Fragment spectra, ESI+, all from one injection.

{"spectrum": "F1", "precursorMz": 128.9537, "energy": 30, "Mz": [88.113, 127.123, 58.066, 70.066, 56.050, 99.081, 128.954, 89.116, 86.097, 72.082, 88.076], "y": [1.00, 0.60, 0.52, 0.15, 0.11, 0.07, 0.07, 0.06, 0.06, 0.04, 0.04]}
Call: No annotation. Observed at 837 s.

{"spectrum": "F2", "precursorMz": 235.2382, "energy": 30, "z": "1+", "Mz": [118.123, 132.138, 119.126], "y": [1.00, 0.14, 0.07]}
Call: Best ion formula, uncertain: C12H31N2O2+. This spectrum alone may not be enough to confirm it. (p = 0.67). Observed at 837 s.
Peak formulas, by exact mass: 132.138 C7H18NO+; 118.123 C6H16NO+

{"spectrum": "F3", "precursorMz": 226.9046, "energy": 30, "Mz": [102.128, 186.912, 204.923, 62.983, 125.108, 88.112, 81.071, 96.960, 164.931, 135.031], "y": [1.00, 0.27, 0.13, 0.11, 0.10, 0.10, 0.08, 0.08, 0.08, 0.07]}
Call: Likely inorganic or metal-containing ion. A better scan would help confirm this. (p = 0.78) The spectrum may be mixed. Observed at 833 s.

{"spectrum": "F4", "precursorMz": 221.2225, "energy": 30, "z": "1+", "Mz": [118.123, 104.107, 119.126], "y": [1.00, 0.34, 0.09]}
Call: By mass alone: 118.123 C6H16NO+, 104.107 C5H14NO+. Often a marker: 104.107 (choline); isomers are possible. Observed at 835 s.

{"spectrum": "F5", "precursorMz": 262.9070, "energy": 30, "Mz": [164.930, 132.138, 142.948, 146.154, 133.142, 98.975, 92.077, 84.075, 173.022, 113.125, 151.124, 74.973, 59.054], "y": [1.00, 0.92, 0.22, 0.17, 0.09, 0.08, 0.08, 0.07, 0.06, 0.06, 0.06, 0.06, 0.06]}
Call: Mass differences fit H3PO4 to 164.930. Observed at 835 s.

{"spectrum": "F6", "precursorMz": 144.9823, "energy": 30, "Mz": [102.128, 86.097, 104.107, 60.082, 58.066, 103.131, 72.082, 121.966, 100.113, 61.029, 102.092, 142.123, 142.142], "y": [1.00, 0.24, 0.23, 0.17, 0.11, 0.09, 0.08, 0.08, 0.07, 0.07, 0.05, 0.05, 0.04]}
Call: No annotation. The spectrum may be mixed. Observed at 832 s.

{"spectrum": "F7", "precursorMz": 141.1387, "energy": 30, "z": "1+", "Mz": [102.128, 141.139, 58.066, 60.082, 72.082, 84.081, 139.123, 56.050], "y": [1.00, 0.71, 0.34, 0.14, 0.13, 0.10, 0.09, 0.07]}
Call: Ion C8H17N2+, likely [M+H]+ of C8H16N2; structure open. (p = 0.70). Observed at 834 s.
Peak formulas, by exact mass: 141.139 C8H17N2+ precursor; 102.128 C6H16N+ loss of C2HN; 84.081 C5H10N+ loss of C3H7N; 72.082 C4H10N+ loss of C4H7N; 60.082 C3H10N+ loss of C5H7N; 58.066 C3H8N+ loss of C5H9N; 56.050 C3H6N+ loss of C5H11N

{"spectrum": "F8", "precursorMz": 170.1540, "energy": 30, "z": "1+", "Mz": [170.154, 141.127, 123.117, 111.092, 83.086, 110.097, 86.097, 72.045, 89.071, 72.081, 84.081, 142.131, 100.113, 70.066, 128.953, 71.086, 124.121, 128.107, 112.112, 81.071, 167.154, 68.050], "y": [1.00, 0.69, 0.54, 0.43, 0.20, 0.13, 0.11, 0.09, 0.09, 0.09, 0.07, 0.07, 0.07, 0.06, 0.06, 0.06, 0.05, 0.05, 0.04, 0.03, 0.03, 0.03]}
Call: Ion C10H20NO+, likely [M+H]+ of C10H19NO; structure open. (p = 0.81). Observed at 834 s.
Peak formulas, by exact mass: 170.154 C10H20NO+ precursor; 141.127 C9H17O+ loss of CH3N; 128.107 C7H14NO+ loss of C3H6; 123.117 C9H15+ loss of CH5NO; 112.112 C7H14N+ loss of C3H6O; 110.097 C7H12N+ loss of C3H8O; 100.113 C6H14N+ loss of C4H6O; 86.097 C5H12N+ loss of C5H8O; 84.081 C5H10N+ loss of C5H10O; 83.086 C6H11+ loss of C4H9NO; 81.071 C6H9+ loss of C4H11NO; 72.081 C4H10N+ loss of C6H10O; 72.045 C3H6NO+ loss of C7H14; 71.086 C5H11+ loss of C5H9NO; 70.066 C4H8N+; 68.050 C4H6N+

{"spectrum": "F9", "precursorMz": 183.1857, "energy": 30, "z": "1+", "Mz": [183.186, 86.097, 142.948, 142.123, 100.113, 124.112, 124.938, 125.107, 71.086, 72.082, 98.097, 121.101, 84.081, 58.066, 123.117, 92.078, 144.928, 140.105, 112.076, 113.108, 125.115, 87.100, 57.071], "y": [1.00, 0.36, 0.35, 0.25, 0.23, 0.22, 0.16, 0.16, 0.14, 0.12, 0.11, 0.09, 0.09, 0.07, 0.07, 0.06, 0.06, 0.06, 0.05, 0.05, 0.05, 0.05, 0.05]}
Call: Best ion formula, uncertain: C11H23N2+. (p = 0.84). Observed at 835 s.
Peak formulas, by exact mass: 183.186 C11H23N2+ precursor; 125.107 C7H13N2+ loss of C4H10; 124.112 C8H14N+ loss of C3H9N; 123.117 C9H15+ loss of C2H8N2; 113.108 C6H13N2+ loss of C5H10; 100.113 C6H14N+ loss of C5H9N; 98.097 C6H12N+ loss of C5H11N; 86.097 C5H12N+ loss of C6H11N; 84.081 C5H10N+ loss of C6H13N; 72.082 C4H10N+; 71.086 C5H11+; 58.066 C3H8N+; 57.071 C4H9+

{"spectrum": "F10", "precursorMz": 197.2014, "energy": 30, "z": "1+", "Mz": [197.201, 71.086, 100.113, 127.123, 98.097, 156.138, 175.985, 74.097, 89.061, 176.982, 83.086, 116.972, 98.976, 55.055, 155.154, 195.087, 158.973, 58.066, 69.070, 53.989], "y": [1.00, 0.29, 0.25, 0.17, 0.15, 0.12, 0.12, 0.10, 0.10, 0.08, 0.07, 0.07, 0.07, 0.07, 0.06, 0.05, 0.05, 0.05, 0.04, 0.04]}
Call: Ion C12H25N2+, likely [M+H]+ of C12H24N2; structure open. (p = 0.76). Observed at 835 s.
Peak formulas, by exact mass: 197.201 C12H25N2+ precursor; 127.123 C7H15N2+ loss of C5H10; 100.113 C6H14N+ loss of C6H11N; 98.097 C6H12N+ loss of C6H13N; 83.086 C6H11+; 74.097 C4H12N+; 71.086 C5H11+; 69.070 C5H9+; 58.066 C3H8N+; 55.055 C4H7+

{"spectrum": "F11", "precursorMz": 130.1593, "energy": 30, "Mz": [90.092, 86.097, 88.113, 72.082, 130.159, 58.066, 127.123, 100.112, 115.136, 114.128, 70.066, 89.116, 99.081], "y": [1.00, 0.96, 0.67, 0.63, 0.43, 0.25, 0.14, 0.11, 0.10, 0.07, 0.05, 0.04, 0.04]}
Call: Composition C8H20N+; not identified further. Class: Organonitrogen compounds. (p = 0.95). Observed at 837 s.
Ranked candidates for C8H20N [M]+: diethyl-methyl-propylazanium, CCC[N+](C)(CC)CC: 6%; Tetraethylammonium, CC[N+](CC)(CC)CC: 4%; not listed: 90%
Peak formulas, by exact mass: 130.159 C8H20N+ precursor; 114.128 C7H16N+ loss of CH4; 100.112 C6H14N+ loss of C2H6; 88.113 C5H14N+ loss of C3H6; 86.097 C5H12N+ loss of C3H8; 72.082 C4H10N+ loss of C4H10; 58.066 C3H8N+ loss of C5H12

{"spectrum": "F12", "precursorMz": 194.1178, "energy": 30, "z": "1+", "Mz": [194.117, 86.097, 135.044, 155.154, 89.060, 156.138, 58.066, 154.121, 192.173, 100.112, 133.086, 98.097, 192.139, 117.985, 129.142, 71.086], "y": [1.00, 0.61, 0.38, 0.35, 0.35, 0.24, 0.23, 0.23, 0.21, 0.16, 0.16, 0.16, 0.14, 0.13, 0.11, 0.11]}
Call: Mass differences fit C3H9N to 135.044. By mass alone: 100.112 C6H14N+, 98.097 C6H12N+, 89.060 C4H9O2+, 86.097 C5H12N+. Often a marker: 89.060 (polyethylene glycol unit), 86.097 (leucine or isoleucine immonium); isomers are possible. Observed at 836 s.

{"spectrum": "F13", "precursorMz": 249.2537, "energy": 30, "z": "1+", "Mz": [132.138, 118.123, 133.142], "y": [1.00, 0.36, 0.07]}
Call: By mass alone: 132.138 C7H18NO+, 118.123 C6H16NO+. Observed at 836 s.

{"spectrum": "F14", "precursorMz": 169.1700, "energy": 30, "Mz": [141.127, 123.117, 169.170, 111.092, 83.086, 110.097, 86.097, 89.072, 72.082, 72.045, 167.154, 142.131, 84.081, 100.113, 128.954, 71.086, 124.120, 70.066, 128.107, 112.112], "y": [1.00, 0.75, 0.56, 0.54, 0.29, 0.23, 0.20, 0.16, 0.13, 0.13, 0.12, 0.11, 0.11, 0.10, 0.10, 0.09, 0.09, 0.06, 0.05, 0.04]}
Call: Best ion formula, uncertain: C10H21N2+. (p = 0.56). Observed at 833 s.
Peak formulas, by exact mass: 169.170 C10H21N2+ precursor; 123.117 C9H15+ loss of CH6N2; 112.112 C7H14N+ loss of C3H7N; 111.092 C6H11N2+ loss of C4H10; 110.097 C7H12N+ loss of C3H9N; 100.113 C6H14N+ loss of C4H7N; 86.097 C5H12N+ loss of C5H9N; 84.081 C5H10N+ loss of C5H11N; 83.086 C6H11+ loss of C4H10N2; 72.082 C4H10N+ loss of C6H11N; 71.086 C5H11+ loss of C5H10N2; 70.066 C4H8N+ loss of C6H13N

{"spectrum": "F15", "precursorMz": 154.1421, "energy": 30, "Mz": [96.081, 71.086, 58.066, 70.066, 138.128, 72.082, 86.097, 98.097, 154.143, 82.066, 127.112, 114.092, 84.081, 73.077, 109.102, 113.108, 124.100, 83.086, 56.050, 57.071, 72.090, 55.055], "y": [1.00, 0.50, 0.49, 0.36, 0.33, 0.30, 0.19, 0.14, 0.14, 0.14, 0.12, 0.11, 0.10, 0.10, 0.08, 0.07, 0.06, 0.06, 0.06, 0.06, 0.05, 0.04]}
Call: Composition C9H17N2+; not identified further. The selected precursor is its M+1 isotope peak. (p = 0.97) The spectrum may be mixed. Observed at 838 s.

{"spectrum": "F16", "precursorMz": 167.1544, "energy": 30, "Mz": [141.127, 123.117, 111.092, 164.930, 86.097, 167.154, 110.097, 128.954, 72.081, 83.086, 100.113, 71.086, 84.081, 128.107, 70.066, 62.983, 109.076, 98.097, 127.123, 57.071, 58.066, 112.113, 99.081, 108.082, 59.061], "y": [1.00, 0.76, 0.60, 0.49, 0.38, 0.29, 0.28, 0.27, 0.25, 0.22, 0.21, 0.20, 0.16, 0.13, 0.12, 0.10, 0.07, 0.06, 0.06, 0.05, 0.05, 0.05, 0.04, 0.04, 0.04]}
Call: Composition C10H19N2+; not identified further. A better scan would help confirm this. (p = 0.91). Observed at 832 s.
Peak formulas, by exact mass: 167.154 C10H19N2+ precursor; 127.123 C7H15N2+ loss of C3H4; 123.117 C9H15+ loss of CH4N2; 112.113 C7H14N+ loss of C3H5N; 111.092 C6H11N2+ loss of C4H8; 110.097 C7H12N+ loss of C3H7N; 109.076 C6H9N2+ loss of C4H10; 108.082 C7H10N+ loss of C3H9N; 100.113 C6H14N+ loss of C4H5N; 98.097 C6H12N+ loss of C4H7N; 86.097 C5H12N+ loss of C5H7N; 84.081 C5H10N+ loss of C5H9N; 83.086 C6H11+ loss of C4H8N2; 72.081 C4H10N+ loss of C6H9N; 71.086 C5H11+ loss of C5H8N2; 70.066 C4H8N+ loss of C6H11N; 59.061 C2H7N2+; 58.066 C3H8N+; 57.071 C4H9+

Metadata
Organism or sample type: Homo sapiens
Instrument: Thermo Q Exactive Orbitrap
Strain: mobilized peripheral blood CD34+ cells
Material: cultured cells
This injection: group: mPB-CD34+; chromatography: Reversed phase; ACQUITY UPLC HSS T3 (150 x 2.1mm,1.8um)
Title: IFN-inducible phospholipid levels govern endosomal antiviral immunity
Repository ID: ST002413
